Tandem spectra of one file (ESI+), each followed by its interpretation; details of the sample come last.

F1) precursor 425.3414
- VERY STRONG, 60-100%: 149.0962 [C10H13O+]
- STRONG, 25-60%: 189.1273 [C13H17O+]
- MEDIUM, 5-25%: 69.0702 [C5H9+],81.0700 [C6H9+],93.0698 [C7H9+],95.0855 [C7H11+],107.0855 [C8H11+],109.1013 [C8H13+],111.1168 [C8H15+],121.1011,123.1167 [C9H15+],133.1014 [C10H13+],135.1167 [C10H15+],139.1115 [C9H15O+],147.1168 [C11H15+],150.0995,159.1171 [C12H15+],175.1119 [C12H15O+],190.1306,203.1435 [C14H19O+],269.1900 [C19H25O+],287.2002 [C19H27O2+],425.3414 [C29H45O2+ (precursor)]
- WEAK, 0-5%: 105.0701 [C8H9+],119.0857 [C9H11+],145.1016 [C11H13+],163.1118 [C11H15O+],259.2059 [C18H27O+]
ID: [M+H]+ of C29H44O2; best candidate, uncertain: alpha-Tocotrienol, CC(C)=CCCC(C)=CCCC(C)=CCCC1(C)CCc2c(C)c(O)c(C)c(C)c2O1. Likely class: Prenol lipids. Estimated probability 0.60. Eluted at 5.0 min.
Structure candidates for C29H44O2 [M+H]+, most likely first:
  60% alpha-Tocotrienol, CC(C)=CCCC(C)=CCCC(C)=CCCC1(C)CCc2c(C)c(O)c(C)c(C)c2O1
  40% other

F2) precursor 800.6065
- VERY STRONG, 60-100%: 355.2635 [C24H35O2+],373.2738 [C24H37O3+],408.3109 [C24H42NO4+]
- STRONG, 25-60%: 337.2522 [C24H33O+],356.2672
- MEDIUM, 5-25%: 319.2416 [C24H31+],338.2563,357.2784 [C24H37O2+],374.2768,409.3138
- WEAK, 0-5%: 107.0857,149.0963,213.1640 [C16H21+],358.2814
ID: Ion formula probably C48H82NO8+. This ion alone may not settle the call. Estimated probability 0.61. Eluted at 5.0 min.

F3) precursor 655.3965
- VERY STRONG, 60-100%: 321.1821 [C20H26NaO2+],339.1931 [C20H28NaO3+]
- MEDIUM, 5-25%: 322.1857,340.1966
- WEAK, 0-5%: 339.2495
ID: Ion formula probably C40H56NaO6+. Estimated probability 0.75. Eluted at 5.0 min.

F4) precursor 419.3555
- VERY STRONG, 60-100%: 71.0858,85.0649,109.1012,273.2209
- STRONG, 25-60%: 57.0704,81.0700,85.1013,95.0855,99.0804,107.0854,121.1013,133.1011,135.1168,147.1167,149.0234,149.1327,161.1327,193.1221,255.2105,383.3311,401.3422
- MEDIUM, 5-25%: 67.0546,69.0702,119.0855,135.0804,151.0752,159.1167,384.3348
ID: By mass alone: 161.1327 C12H17+, 159.1167 C12H15+, 149.1327 C11H17+, 147.1167 C11H15+, 135.1168 C10H15+, 133.1011 C10H13+, 119.0855 C9H11+, 109.1012 C8H13+, 107.0854 C8H11+, 95.0855 C7H11+, 85.1013 C6H13+, 81.0700 C6H9+, 71.0858 C5H11+, 69.0702 C5H9+, 67.0546 C5H7+, 57.0704 C4H9+. Eluted at 4.9 min.

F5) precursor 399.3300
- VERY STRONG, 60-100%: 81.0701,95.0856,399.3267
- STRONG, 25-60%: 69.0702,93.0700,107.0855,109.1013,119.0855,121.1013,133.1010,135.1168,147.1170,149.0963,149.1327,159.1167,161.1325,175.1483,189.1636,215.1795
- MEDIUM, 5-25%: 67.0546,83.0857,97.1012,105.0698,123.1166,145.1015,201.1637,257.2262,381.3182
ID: Candidate ion formulas, none certain: C24H47O2S+ (100% of fragment height). Neutral losses: H2O to 381.3182. By mass alone: 161.1325 C12H17+, 159.1167 C12H15+, 149.1327 C11H17+, 147.1170 C11H15+, 145.1015 C11H13+, 135.1168 C10H15+, 133.1010 C10H13+, 123.1166 C9H15+, 119.0855 C9H11+, 109.1013 C8H13+, 107.0855 C8H11+, 105.0698 C8H9+, 97.1012 C7H13+, 95.0856 C7H11+, 93.0700 C7H9+, 83.0857 C6H11+, 81.0701 C6H9+, 69.0702 C5H9+, 67.0546 C5H7+. Eluted at 5.0 min.

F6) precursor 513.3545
- VERY STRONG, 60-100%: 513.3563 [C30H50NaO5+ (precursor)]
- MEDIUM, 5-25%: 165.0912 [C10H13O2+],361.2342 [C20H34NaO4+],417.3014 [C26H41O4+ loss of C4H9NaO],495.3442 [C30H48NaO4+ loss of H2O]
- WEAK, 0-5%: 69.0703 [C5H9+],81.0701 [C6H9+],83.0858 [C6H11+],93.0702 [C7H9+],95.0855 [C7H11+],105.0701 [C8H9+],107.0858 [C8H11+],109.1013 [C8H13+],119.0856 [C9H11+],121.1013,123.1171 [C9H15+],135.1167 [C10H15+],149.0956 [C10H13O+],189.0905 [C12H13O2+],191.1044 [C10H16NaO2+],205.1221 [C13H17O2+],207.0992 [C10H16NaO3+],305.1726 [C16H26NaO4+],329.2466,345.2397 [C20H34NaO3+],388.2099,441.3376 [C29H45O3+ loss of CH5NaO2],496.3507 [C30H49NaO4+•]
ID: Ion formula probably C30H50NaO5+. Estimated probability 0.66. Eluted at 5.0 min.

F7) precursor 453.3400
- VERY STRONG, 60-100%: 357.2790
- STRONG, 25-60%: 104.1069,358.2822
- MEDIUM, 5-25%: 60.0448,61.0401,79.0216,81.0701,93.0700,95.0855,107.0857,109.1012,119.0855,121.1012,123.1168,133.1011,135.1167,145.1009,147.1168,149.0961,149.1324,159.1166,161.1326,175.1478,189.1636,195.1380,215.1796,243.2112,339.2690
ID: By mass alone: 161.1326 C12H17+, 159.1166 C12H15+, 149.1324 C11H17+, 147.1168 C11H15+, 145.1009 C11H13+, 135.1167 C10H15+, 133.1011 C10H13+, 123.1168 C9H15+, 119.0855 C9H11+, 109.1012 C8H13+, 107.0857 C8H11+, 104.1069 C5H14NO+, 95.0855 C7H11+, 93.0700 C7H9+, 81.0701 C6H9+, 60.0448 C2H6NO+. Eluted at 4.9 min.

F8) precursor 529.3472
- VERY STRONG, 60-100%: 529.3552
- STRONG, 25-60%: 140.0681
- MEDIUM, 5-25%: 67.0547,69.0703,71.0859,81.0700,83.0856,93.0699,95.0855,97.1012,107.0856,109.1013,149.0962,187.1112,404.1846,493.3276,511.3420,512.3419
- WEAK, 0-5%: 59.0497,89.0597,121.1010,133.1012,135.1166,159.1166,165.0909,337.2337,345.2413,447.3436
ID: Neutral losses: 2 H2O to 493.3276. By mass alone: 159.1166 C12H15+, 135.1166 C10H15+, 133.1012 C10H13+, 109.1013 C8H13+, 107.0856 C8H11+, 97.1012 C7H13+, 95.0855 C7H11+, 93.0699 C7H9+, 89.0597 C4H9O2+, 83.0856 C6H11+, 81.0700 C6H9+, 71.0859 C5H11+, 69.0703 C5H9+, 67.0547 C5H7+, 59.0497 C3H7O+. Eluted at 5.0 min.

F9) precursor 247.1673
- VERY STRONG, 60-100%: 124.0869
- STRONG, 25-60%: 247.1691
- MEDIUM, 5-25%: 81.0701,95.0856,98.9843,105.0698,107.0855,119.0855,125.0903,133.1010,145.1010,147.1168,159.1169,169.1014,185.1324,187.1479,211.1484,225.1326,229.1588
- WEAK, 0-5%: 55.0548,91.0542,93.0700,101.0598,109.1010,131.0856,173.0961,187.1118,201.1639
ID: Ion formula C16H23O2+; adduct and structure open. May be an in-source fragment. Eluted at 4.9 min.

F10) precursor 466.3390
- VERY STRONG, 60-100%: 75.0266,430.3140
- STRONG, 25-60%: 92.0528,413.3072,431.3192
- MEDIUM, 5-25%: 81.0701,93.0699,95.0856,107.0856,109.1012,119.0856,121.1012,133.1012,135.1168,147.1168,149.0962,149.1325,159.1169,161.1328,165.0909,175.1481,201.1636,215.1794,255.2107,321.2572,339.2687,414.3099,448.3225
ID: By mass alone: 161.1328 C12H17+, 159.1169 C12H15+, 149.1325 C11H17+, 147.1168 C11H15+, 135.1168 C10H15+, 133.1012 C10H13+, 119.0856 C9H11+, 109.1012 C8H13+, 107.0856 C8H11+, 95.0856 C7H11+, 93.0699 C7H9+, 81.0701 C6H9+. Eluted at 5.0 min.

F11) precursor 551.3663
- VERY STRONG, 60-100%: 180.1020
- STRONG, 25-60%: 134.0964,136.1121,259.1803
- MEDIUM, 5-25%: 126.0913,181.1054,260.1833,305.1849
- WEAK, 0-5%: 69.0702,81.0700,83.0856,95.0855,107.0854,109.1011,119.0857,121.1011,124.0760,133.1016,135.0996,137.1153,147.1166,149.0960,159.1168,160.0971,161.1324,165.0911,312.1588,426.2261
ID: By mass alone: 136.1121 C9H14N+, 134.0964 C9H12N+. Eluted at 4.9 min.

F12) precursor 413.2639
- VERY STRONG, 60-100%: 413.2658 [C24H38NaO4+ (precursor)]
- MEDIUM, 5-25%: 355.2632
- WEAK, 0-5%: 69.0702 [C5H9+],81.0701 [C6H9+],93.0699 [C7H9+],95.0856 [C7H11+],105.0700 [C8H9+],107.0855 [C8H11+],109.1011 [C8H13+],119.0854 [C9H11+],121.1011,123.1167 [C9H15+],131.0855 [C10H11+],133.1012 [C10H13+],135.1167 [C10H15+],145.1013 [C11H13+],147.1168 [C11H15+],149.1324 [C11H17+],157.1007 [C12H13+],159.1170 [C12H15+],161.1326 [C12H17+],173.1329 [C13H17+],213.1639 [C16H21+],337.2517,359.2853,373.2736,395.2924,396.2992
ID: Likely formula C24H38O4 ([M+Na]+, ion C24H38NaO4+). Likely class: Steroids and steroid derivatives. Estimated probability 0.97. Eluted at 5.0 min.
Structure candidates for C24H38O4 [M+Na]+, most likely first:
  21% Apocholic acid, CC(CCC(=O)O)C1CCC2=C3CCC4CC(O)CCC4(C)C3CC(O)C21C
  19% 3a,7k-chenodeoxy-cholic-acid, CC(CCC(=O)O)C1CCC2C3C(=O)CC4CC(O)CCC4(C)C3CCC12C
  6% 6beta-Hydroxy-3-oxo-5beta-cholan-24-oic Acid, CC(CCC(=O)O)C1CCC2C3CC(O)C4CC(=O)CCC4(C)C3CCC12C
  6% 3beta-Hydroxy-11-oxo-5beta-cholan-24-oic Acid, CC(CCC(=O)O)C1CCC2C3CCC4CC(O)CCC4(C)C3C(=O)CC12C
  48% other

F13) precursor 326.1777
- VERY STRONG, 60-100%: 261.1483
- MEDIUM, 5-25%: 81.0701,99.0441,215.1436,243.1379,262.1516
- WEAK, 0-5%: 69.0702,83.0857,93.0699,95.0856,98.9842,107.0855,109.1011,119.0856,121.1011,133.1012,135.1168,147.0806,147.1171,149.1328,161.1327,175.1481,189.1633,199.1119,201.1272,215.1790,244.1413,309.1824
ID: Candidate ion formulas, none certain: C17H28NO3S+ (85% of fragment height). By mass alone: 81.0701 C6H9+. Eluted at 5.0 min.

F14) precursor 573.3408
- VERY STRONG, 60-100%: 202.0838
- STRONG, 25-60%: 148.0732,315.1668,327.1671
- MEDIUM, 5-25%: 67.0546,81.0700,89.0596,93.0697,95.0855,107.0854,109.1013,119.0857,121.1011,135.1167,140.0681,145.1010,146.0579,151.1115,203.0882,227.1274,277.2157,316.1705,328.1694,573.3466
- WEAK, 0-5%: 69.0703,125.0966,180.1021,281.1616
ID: By mass alone: 145.1010 C11H13+, 135.1167 C10H15+, 119.0857 C9H11+, 109.1013 C8H13+, 107.0854 C8H11+, 95.0855 C7H11+, 93.0697 C7H9+, 89.0596 C4H9O2+, 81.0700 C6H9+, 67.0546 C5H7+. Eluted at 4.9 min.

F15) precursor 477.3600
- VERY STRONG, 60-100%: 149.0962
- STRONG, 25-60%: 165.0910
- MEDIUM, 5-25%: 67.0547,69.0703,81.0700,83.0857,85.0510,93.0700,95.0855,107.0856,109.1013,119.0857,121.1010,123.1168,133.1012,135.1168,147.1168,149.1322,150.0994,159.1171,173.1325,189.1275,205.1216,407.2941,425.3053,431.3154,449.2588,459.3070
ID: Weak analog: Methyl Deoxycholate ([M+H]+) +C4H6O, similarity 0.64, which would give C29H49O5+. Candidate ion formulas, none certain: C29H49O5+ (85% of fragment height). By mass alone: 173.1325 C13H17+, 159.1171 C12H15+, 149.1322 C11H17+, 147.1168 C11H15+, 135.1168 C10H15+, 133.1012 C10H13+, 123.1168 C9H15+, 119.0857 C9H11+, 109.1013 C8H13+, 107.0856 C8H11+, 95.0855 C7H11+, 93.0700 C7H9+, 83.0857 C6H11+, 81.0700 C6H9+, 69.0703 C5H9+, 67.0547 C5H7+. Eluted at 4.9 min.

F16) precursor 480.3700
- VERY STRONG, 60-100%: 149.0962 [C10H13O+]
- STRONG, 25-60%: 409.3093 [C28H41O2+ loss of H9NO3]
- MEDIUM, 5-25%: 81.0700 [C6H9+],95.0855 [C7H11+],99.0804 [C6H11O+],107.0857 [C8H11+],109.1013 [C8H13+],119.0854 [C9H11+],121.1012,135.1166 [C10H15+],145.1012 [C11H13+],147.1169 [C11H15+],149.1320 [C11H17+],155.1066 [C9H15O2+],159.1169 [C12H15+],161.1329 [C12H17+],165.0913 [C10H13O2+],189.1274 [C13H17O+],213.1640 [C16H21+],253.1946 [C19H25+],255.2105 [C19H27+],410.3133,427.3198 [C28H43O3+ loss of 2 H2O + NH3],428.3248
- WEAK, 0-5%: 69.0703 [C5H9+],123.1170 [C9H15+],133.1010 [C10H13+],227.1801 [C17H23+]
ID: Ion formula probably C28H50NO5+. A better scan would help confirm this. Estimated probability 0.72. Eluted at 5.0 min.

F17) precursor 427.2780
- VERY STRONG, 60-100%: 149.0962 [C10H13O+],427.2835 [C25H40NaO4+ (precursor)]
- MEDIUM, 5-25%: 81.0701 [C6H9+],95.0856 [C7H11+],107.0856 [C8H11+],109.1012 [C8H13+],121.1012,135.1167 [C10H15+],145.1013 [C11H13+],147.1168 [C11H15+],150.0995,159.1168 [C12H15+],255.2107 [C19H27+],409.3094,410.3133
- WEAK, 0-5%: 67.0545,69.0702,93.0699 [C7H9+],105.0699 [C8H9+],119.0854 [C9H11+],123.1169,133.1011 [C10H13+],161.1325 [C12H17+],171.1166,173.1326 [C13H17+],199.1479,213.1637 [C16H21+],253.1949 [C19H25+]
ID: Likely formula C25H40O4 ([M+Na]+, ion C25H40NaO4+). Estimated probability 0.71. Eluted at 5.0 min.

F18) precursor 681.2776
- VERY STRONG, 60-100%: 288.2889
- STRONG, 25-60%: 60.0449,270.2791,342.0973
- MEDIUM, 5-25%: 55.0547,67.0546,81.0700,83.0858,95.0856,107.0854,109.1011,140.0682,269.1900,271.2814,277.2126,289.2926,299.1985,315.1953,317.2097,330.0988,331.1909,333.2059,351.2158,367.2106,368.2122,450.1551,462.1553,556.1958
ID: By mass alone: 109.1011 C8H13+, 107.0854 C8H11+, 95.0856 C7H11+, 83.0858 C6H11+, 81.0700 C6H9+, 67.0546 C5H7+, 60.0449 C2H6NO+, 55.0547 C4H7+. Eluted at 4.9 min.

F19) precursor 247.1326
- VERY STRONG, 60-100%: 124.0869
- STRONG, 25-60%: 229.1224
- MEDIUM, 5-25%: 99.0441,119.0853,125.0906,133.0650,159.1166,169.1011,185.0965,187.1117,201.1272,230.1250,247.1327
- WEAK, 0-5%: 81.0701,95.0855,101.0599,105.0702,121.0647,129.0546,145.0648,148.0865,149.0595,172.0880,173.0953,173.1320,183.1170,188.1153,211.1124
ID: Ion formula C15H19O3+; adduct and structure open. A better scan would help confirm this. Eluted at 4.9 min.

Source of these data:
Organism: Rattus norvegicus
MS platform: Q Exactive
Study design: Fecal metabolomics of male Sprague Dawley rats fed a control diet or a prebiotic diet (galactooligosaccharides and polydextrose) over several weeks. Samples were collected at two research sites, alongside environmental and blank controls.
Material: feces
Data set: ONR RatStudy
Tags: Sleep Deprivation
